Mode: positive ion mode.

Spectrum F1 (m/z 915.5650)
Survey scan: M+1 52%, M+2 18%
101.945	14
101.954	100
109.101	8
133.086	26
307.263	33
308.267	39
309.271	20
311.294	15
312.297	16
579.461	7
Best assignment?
Low-mass fragments fit 133.086 C6H13O3+, 109.101 C8H13+. Often a marker: 133.086 (polyethylene glycol unit); isomers are possible. Retention 419 s. Energy setting: 30.

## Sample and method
Source: Lacticaseibacillus casei
MS platform: Thermo Orbitrap Exploris 120
Method: positive ion mode, reversed phase
Time: 2 hours
Treatment: hydrogen peroxide oxidative stress
Genotype: evolved strain
Material: bacterial cells
Medium: MRS
Dose: 1.5 mM
Project: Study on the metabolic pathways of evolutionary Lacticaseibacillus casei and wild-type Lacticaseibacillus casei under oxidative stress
